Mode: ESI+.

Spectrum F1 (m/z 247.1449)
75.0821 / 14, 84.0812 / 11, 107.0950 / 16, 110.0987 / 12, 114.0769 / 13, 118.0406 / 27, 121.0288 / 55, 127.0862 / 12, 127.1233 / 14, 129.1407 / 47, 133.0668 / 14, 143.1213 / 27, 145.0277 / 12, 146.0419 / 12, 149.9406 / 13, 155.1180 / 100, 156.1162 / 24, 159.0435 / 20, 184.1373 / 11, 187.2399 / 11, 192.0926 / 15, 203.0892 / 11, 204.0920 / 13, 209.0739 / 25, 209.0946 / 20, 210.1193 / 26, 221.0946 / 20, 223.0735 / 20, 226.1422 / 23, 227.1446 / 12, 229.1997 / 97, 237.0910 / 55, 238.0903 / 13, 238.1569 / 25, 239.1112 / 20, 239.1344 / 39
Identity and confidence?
Tentative composition C14H19N2O2+. This scan alone may not settle the call. Some main peaks are unassigned, so the spectrum may be mixed. Observed at 148 s.

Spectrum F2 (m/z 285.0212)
84.0517 / 2, 92.0503 / 15 C6H6N+, 98.0501 / 3, 108.0426 / 19 C4H4N4+•, 108.8485 / 2, 125.1339 / 3, 130.0181 / 3, 155.9636 / 2, 156.0111 / 100 C6H6NO2S+, 157.0134 / 7, 181.1573 / 3, 188.0420 / 2, 203.0518 / 2, 223.0551 / 2, 233.0931 / 2, 233.1545 / 2, 241.0391 / 2, 251.1655 / 5, 263.0840 / 2, 265.2555 / 4, 269.1836 / 3, 272.0293 / 2, 272.0783 / 2, 285.0219 / 48 C10H10ClN4O2S+ precursor
Which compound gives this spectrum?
Tentatively Sulfachloropyridazine, Nc1ccc(S(=O)(=O)Nc2ccc(Cl)nn2)cc1 (C10H9ClN4O2S, [M+H]+). Class: Benzene and substituted derivatives. This scan alone may not settle the call. Confidence 0.54. Observed at 152 s.
Chance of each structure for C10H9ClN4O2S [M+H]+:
- Sulfachloropyridazine, Nc1ccc(S(=O)(=O)Nc2ccc(Cl)nn2)cc1, p=54%
- Sulfaclozine, Nc1ccc(S(=O)(=O)Nc2cncc(Cl)n2)cc1, p=33%
- sulfachlorpyrazine, Nc1ccc(S(=O)(=O)Nc2cnc(Cl)cn2)cc1, p=3%
- not listed, p=10%

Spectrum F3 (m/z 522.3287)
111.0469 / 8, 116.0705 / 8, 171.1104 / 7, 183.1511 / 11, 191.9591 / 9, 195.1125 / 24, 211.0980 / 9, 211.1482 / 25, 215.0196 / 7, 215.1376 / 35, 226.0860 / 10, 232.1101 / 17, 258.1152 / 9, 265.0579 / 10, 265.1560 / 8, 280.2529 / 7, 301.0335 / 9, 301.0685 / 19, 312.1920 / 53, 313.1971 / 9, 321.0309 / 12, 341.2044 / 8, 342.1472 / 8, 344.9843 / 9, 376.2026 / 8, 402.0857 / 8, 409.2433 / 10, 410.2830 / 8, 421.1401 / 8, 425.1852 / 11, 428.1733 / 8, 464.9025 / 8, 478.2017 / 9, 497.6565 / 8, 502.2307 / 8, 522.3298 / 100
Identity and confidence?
The ion is C26H44N5O6+. This scan alone may not settle the call. Observed at 151 s.

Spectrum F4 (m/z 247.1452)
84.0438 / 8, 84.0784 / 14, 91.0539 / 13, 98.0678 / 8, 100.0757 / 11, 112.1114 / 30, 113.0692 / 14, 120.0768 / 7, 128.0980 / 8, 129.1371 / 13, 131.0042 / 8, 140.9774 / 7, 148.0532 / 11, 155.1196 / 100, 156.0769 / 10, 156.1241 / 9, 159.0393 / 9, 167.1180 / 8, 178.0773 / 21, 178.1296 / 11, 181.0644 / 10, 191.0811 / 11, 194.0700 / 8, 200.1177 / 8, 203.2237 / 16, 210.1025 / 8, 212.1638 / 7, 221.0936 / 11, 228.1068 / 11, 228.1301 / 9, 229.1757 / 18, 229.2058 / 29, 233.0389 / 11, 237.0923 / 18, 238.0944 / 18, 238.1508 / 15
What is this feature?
Tentative composition C14H19N2O2+. This scan alone may not settle the call. Some main peaks are unassigned, so the spectrum may be mixed. Observed at 147 s.

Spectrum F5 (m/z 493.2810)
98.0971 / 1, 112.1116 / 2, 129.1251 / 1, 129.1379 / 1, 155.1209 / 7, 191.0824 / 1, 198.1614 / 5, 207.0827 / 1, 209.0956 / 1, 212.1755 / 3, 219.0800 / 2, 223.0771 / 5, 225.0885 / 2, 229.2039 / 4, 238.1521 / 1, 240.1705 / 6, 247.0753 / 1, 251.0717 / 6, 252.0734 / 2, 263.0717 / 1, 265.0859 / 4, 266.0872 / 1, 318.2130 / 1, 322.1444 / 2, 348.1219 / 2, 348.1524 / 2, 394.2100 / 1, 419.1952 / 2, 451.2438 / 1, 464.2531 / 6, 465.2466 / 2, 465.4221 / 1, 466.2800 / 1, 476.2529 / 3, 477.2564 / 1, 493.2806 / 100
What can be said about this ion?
The ion is C28H37N4O4+. This scan alone may not settle the call. Observed at 147 s.

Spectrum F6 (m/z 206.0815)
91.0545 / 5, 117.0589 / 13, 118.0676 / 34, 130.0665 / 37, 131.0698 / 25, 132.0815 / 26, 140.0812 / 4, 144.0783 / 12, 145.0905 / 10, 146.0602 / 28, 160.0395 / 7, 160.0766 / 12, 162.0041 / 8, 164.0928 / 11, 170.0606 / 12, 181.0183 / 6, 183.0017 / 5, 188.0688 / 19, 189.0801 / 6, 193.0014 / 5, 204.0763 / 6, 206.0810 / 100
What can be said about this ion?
The ion is C11H12NO3+. This scan alone may not settle the call. Observed at 154 s.

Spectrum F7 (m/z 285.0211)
92.0506 / 9 C6H6N+ (*c1ccc(N)cc1), 108.0270 / 2, 108.0443 / 16 C6H6NO+, 121.0240 / 2, 129.0929 / 3, 130.0163 / 5 C4H5ClN3+ (*Nc1ccc(Cl)nn1), 150.0280 / 3, 156.0117 / 100 C6H6NO2S+ (*S(=O)(=O)c1ccc(N)cc1), 157.0174 / 6, 158.0068 / 5, 167.0691 / 3, 171.1493 / 2, 174.9637 / 3, 174.9828 / 2, 178.1071 / 2, 220.1309 / 2, 251.1646 / 3, 285.0218 / 42 C10H10ClN4O2S+ precursor
Which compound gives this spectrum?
Likely Sulfachloropyridazine, Nc1ccc(S(=O)(=O)Nc2ccc(Cl)nn2)cc1 (C10H9ClN4O2S, [M+H]+). Confidence 0.76. Observed at 151 s.
Chance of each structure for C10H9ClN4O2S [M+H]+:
- Sulfachloropyridazine, Nc1ccc(S(=O)(=O)Nc2ccc(Cl)nn2)cc1, p=76%
- Sulfaclozine, Nc1ccc(S(=O)(=O)Nc2cncc(Cl)n2)cc1, p=11%
- not listed, p=13%

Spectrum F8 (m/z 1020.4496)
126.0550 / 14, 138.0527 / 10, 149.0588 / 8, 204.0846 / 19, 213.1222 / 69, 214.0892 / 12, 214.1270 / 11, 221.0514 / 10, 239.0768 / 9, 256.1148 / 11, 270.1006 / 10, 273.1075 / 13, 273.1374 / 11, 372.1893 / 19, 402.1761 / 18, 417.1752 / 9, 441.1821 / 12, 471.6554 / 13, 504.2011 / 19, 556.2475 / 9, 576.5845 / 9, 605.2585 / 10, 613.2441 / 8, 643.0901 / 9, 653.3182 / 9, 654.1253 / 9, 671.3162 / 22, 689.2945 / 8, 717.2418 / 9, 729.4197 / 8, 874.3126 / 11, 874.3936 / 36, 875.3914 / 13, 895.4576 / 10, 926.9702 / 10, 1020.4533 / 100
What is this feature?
Mass differences fit C6H10O4 to 874.3936. No formula scored well. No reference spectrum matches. Observed at 145 s.

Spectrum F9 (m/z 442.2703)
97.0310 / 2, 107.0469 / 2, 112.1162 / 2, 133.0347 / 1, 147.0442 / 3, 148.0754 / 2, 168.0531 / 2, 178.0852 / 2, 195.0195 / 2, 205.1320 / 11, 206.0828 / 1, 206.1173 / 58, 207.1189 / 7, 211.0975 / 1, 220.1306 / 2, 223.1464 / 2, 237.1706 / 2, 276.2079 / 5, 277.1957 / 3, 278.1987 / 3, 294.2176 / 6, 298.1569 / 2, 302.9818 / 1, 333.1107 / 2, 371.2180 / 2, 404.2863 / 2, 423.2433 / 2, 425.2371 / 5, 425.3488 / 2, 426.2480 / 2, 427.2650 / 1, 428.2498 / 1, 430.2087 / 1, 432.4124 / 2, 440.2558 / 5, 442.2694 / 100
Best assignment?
Tentative composition C25H36N3O4+. This scan alone may not settle the call. Observed at 154 s.

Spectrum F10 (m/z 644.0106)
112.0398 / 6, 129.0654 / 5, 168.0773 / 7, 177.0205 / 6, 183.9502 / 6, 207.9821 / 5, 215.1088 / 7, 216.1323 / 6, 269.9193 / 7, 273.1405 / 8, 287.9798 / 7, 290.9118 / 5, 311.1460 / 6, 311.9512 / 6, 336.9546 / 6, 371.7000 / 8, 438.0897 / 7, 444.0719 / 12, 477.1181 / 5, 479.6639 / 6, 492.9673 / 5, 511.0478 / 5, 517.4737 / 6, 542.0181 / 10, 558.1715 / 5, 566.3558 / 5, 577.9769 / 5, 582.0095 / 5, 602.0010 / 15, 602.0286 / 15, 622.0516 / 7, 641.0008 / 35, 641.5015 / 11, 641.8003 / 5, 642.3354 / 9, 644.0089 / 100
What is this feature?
Mass differences fit C2H2O to 602.0010. Fragments with one fitting formula: 168.0773 C7H10N3O2+, 112.0398 C5H6NO2+. No formula scored well. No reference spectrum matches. Observed at 142 s.

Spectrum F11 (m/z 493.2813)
89.1214 / 1, 100.0733 / 2, 112.1097 / 2, 129.1386 / 6 C7H17N2+, 131.0500 / 1 C9H7O+, 155.1177 / 4 C8H15N2O+, 198.1632 / 3, 209.0944 / 3, 212.1781 / 1, 219.0821 / 3 C16H11O+, 223.0762 / 5 C15H11O2+, 225.0904 / 2 C13H11N3O+•, 229.2022 / 4 C11H25N4O+, 232.1155 / 1, 235.0767 / 1 C16H11O2+, 237.0921 / 2 C16H13O2+, 238.1628 / 2, 240.1720 / 5 C12H22N3O2+, 251.0692 / 6 C14H9N3O2+•, 253.1337 / 1 C16H17N2O+, 265.0862 / 4 C17H13O3+, 271.0474 / 1 C12H7N4O4+, 291.0695 / 2, 322.1418 / 2, 348.1228 / 1 C19H16N4O3+•, 348.1548 / 1, 407.0598 / 2, 419.1958 / 1, 440.8786 / 1, 448.2511 / 1, 452.2571 / 2 C26H34N3O4+ loss of C2H3N, 464.2552 / 6 C27H34N3O4+ loss of CH3N, 465.2589 / 3, 466.2664 / 4, 476.2558 / 5 C28H34N3O4+ loss of NH3, 493.2814 / 100 C28H37N4O4+ precursor
Best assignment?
Tentatively O=C1C2c3cc(ccc3OC2c2ccc(O)cc2)C2CC(O)=NCCCN1CCCCNCCCN2 or a related isomer (C28H36N4O4, [M+H]+). This scan alone may not settle the call. Confidence 0.51. Observed at 146 s.
Chance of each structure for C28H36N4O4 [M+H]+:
- O=C1C2c3cc(ccc3OC2c2ccc(O)cc2)C2CC(O)=NCCCN1CCCCNCCCN2, p=34%
- O=C1CC2NCCCNCCCCN(CCCN1)C(=O)C1c3c(cccc32)OC1c1ccc(O)cc1, p=10%
- O=C1CC2NCCCNCCCCN(CCCN1)C(=O)C=Cc1ccc(O)c(c1)Oc1ccc2cc1, p=5%
- not listed, p=51%

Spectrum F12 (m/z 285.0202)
92.0479 / 9, 95.0843 / 9, 97.0530 / 5, 97.1006 / 5, 108.0448 / 14 C6H6NO+, 113.0961 / 5, 125.0896 / 5, 127.1468 / 4, 130.0176 / 8 C4H5ClN3+, 138.0907 / 4, 149.1261 / 5, 155.9646 / 7, 156.0121 / 100 C6H6NO2S+, 157.0150 / 15, 158.0009 / 8 C6H5ClNO2+, 167.1473 / 5, 169.0781 / 4, 181.1591 / 6, 188.0405 / 11 C10H8N2S+•, 193.9621 / 4, 199.1746 / 4, 201.0923 / 4, 205.1854 / 6, 206.0281 / 6, 207.0218 / 5, 216.0258 / 11, 231.0326 / 5, 234.0444 / 7, 247.2418 / 8, 251.0629 / 4, 261.1103 / 4, 262.0381 / 8, 266.1248 / 5, 279.0941 / 4, 280.0509 / 13, 285.0192 / 37 C10H10ClN4O2S+ precursor
Annotation?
Tentatively Sulfachloropyridazine, Nc1ccc(S(=O)(=O)Nc2ccc(Cl)nn2)cc1 (C10H9ClN4O2S, [M+H]+). Confidence 0.56. Observed at 153 s.
Chance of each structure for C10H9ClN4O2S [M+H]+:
- Sulfachloropyridazine, Nc1ccc(S(=O)(=O)Nc2ccc(Cl)nn2)cc1, p=56%
- Sulfaclozine, Nc1ccc(S(=O)(=O)Nc2cncc(Cl)n2)cc1, p=37%
- sulfachlorpyrazine, Nc1ccc(S(=O)(=O)Nc2cnc(Cl)cn2)cc1, p=3%
- not listed, p=4%

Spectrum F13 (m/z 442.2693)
84.0517 / 2, 85.0277 / 2, 112.9934 / 2, 129.0550 / 2 C6H9O3+, 129.1044 / 2, 167.0719 / 2 C9H11O3+, 182.0903 / 2, 206.1181 / 30 C12H16NO2+, 207.1213 / 3, 257.1235 / 2, 262.0988 / 2, 268.0856 / 2, 276.2094 / 5 C18H28O2+•, 277.1873 / 3, 278.1888 / 3 C17H26O3+•, 294.2234 / 3 C21H28N+, 295.2159 / 2, 298.2108 / 2, 312.0565 / 2, 321.2136 / 2, 339.2205 / 4 C22H29NO2+•, 366.3051 / 2, 384.0994 / 3, 391.1762 / 3, 399.0725 / 4, 399.1065 / 2, 400.7030 / 2, 412.0716 / 2, 414.4886 / 3, 418.5084 / 3, 420.1247 / 2, 425.0947 / 2, 426.2466 / 3, 427.2199 / 2, 440.5355 / 2, 442.2693 / 100 C25H36N3O4+ precursor
Annotation?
Tentative composition C25H36N3O4+. This scan alone may not settle the call. Confidence 0.79. Observed at 156 s.

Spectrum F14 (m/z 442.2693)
94.9953 / 2, 125.9010 / 1, 139.1235 / 1, 149.0581 / 4 C7H7N3O+•, 153.9308 / 1, 162.0976 / 1, 178.0439 / 1, 195.0695 / 1, 205.1311 / 8, 206.1177 / 32 C12H16NO2+, 207.1178 / 4 C16H15+, 208.1320 / 1, 220.1348 / 3 C13H18NO2+, 223.1451 / 3 C12H19N2O2+, 260.1898 / 1, 276.2095 / 5 C18H28O2+•, 277.1939 / 4, 278.2027 / 2, 293.1724 / 1, 294.2119 / 5, 295.0544 / 1, 295.2402 / 1, 305.9392 / 1, 324.1169 / 2, 343.4020 / 1, 349.0878 / 2, 356.1750 / 1, 386.0193 / 1, 390.4668 / 1, 392.8719 / 1, 419.0547 / 1, 425.2398 / 3, 425.3312 / 1, 428.6926 / 1, 439.8441 / 1, 442.2706 / 100 C25H36N3O4+ precursor
Best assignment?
Tentative composition C25H36N3O4+. This scan alone may not settle the call. Confidence 0.79. Observed at 155 s.

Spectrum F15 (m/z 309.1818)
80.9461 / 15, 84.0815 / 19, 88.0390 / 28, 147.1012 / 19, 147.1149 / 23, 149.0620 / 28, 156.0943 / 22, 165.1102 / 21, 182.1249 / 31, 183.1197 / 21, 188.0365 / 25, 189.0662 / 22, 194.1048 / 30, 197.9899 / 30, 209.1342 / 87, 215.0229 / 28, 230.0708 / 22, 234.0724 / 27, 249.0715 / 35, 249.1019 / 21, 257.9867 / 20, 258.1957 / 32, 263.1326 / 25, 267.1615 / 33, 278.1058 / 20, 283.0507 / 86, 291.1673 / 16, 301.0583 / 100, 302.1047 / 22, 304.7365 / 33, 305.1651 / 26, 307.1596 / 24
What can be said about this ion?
Fragments with one fitting formula: 88.0390 C3H6NO2+, 84.0815 C5H10N+. No formula scored well. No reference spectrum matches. Observed at 150 s.

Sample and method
Species: Homo sapiens
Mass spectrometer: impact
Study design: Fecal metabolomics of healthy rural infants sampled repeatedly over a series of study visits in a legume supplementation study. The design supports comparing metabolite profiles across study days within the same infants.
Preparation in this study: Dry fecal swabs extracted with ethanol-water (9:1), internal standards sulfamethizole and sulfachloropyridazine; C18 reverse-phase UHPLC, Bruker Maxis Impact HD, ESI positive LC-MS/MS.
Time: day 6
Material: feces
Extract: ethanol-water (9:1)
Clinical group: healthy
Method: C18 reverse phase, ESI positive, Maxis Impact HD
Title: Malawi Legume Study
MassIVE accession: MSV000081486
